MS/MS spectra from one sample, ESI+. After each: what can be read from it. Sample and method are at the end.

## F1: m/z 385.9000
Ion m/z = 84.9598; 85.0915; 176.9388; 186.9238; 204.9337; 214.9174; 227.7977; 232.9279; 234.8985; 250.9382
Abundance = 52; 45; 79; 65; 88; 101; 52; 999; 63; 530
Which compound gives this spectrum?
Likely inorganic or metal-containing ion. Retention 12.0 min.

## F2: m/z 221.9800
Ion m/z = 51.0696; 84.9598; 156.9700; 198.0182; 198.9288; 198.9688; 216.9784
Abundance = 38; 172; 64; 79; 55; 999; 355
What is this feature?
Likely inorganic or metal-containing ion. Retention 12.2 min.

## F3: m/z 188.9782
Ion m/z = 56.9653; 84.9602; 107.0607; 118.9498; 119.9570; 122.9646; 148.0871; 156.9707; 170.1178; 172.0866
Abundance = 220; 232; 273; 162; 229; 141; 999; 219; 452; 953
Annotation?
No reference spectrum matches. No confident formula. Retention 11.9 min.

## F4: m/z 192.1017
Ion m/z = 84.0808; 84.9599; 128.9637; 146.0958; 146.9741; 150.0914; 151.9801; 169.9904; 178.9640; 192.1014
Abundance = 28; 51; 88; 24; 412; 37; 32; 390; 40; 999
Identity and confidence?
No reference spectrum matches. No confident formula. Low-mass fragments fit 150.0914 C9H12NO+, 146.0958 C10H12N+, 84.0808 C5H10N+. Retention 12.1 min.

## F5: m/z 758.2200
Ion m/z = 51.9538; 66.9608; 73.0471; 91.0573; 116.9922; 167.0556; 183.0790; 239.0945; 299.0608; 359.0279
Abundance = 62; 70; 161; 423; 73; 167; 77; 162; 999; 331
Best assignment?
Likely siloxane background ion. Retention 9.7 min.

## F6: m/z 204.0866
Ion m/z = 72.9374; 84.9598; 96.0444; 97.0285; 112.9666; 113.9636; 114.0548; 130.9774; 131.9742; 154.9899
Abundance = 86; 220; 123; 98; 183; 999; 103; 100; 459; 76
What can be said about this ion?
Ion formula probably C8H14NO5+. Another ion of the same compound would help confirm this. Some main peaks are unassigned, so the spectrum may be mixed. Retention 12.0 min.

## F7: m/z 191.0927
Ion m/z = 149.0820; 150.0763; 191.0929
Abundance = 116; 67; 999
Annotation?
Ion C9H11N4O+, likely [M+H]+ of C9H10N4O; structure open. This scan alone may not settle the call. Retention 11.1 min.
Assigned peaks: 191.0929 C9H11N4O+ precursor; 149.0820 C7H9N4+

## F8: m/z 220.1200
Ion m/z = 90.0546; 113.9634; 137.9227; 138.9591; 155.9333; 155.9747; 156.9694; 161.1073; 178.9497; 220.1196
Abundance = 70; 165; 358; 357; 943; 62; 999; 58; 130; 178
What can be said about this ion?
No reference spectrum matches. No confident formula. Low-mass fragments fit 161.1073 C10H13N2+. Retention 11.9 min.

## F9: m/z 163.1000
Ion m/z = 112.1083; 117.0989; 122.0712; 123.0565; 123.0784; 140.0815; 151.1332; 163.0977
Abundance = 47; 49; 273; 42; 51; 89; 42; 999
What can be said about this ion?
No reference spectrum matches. No confident formula. Retention 11.2 min.

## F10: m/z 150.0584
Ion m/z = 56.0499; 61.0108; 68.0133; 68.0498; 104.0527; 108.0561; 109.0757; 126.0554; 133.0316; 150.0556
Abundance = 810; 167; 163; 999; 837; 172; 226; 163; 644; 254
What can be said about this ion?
[M+H]+ of C5H11NO2S, probably Methionine, CSCCC(N)C(=O)O. Class: Carboxylic acids and derivatives. Retention 9.7 min.
Ranked candidates for C5H11NO2S [M+H]+: 89% Methionine, CSCCC(N)C(=O)O; 11% something else
Assigned peaks: 133.0316 C5H9O2S+; 104.0527 C4H10NS+; 68.0498 C4H6N+; 68.0133 C3H2NO+; 61.0108 C2H5S+; 56.0499 C3H6N+

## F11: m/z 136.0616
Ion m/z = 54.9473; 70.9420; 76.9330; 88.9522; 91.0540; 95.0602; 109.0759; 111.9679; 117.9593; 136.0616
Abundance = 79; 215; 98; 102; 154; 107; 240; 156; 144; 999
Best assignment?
Likely inorganic or metal-containing ion. This scan alone may not settle the call. Retention 12.0 min.

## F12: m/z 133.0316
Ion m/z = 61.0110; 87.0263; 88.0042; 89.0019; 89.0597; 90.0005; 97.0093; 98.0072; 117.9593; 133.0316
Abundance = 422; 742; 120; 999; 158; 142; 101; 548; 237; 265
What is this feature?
Ion formula probably C5H9O2S+. Retention 9.2 min.

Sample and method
Source given for the study: C57BL/6N
Mass spectrometer: Q Exactive
Study design: Fecal metabolomics of male C57BL/6N mice in a sleep deprivation and social defeat stress study, sampled at four time points (surgery, pre-sleep deprivation, post-stress, necropsy). Mice received either MV or BBS treatment, and control groups include ad libitum sleep and home cage animals.
Sample metadata: method: C18 reverse phase, positive mode, Q Exactive; latitude and longitude as deposited: 42.06 N, 87.67 W; time: necropsy; material: control food; extract: methanol-water (1:1)
Data set: ONR Primary - Stool
Keywords: sleep, GNPS, ONR, Stool, Metabolomics
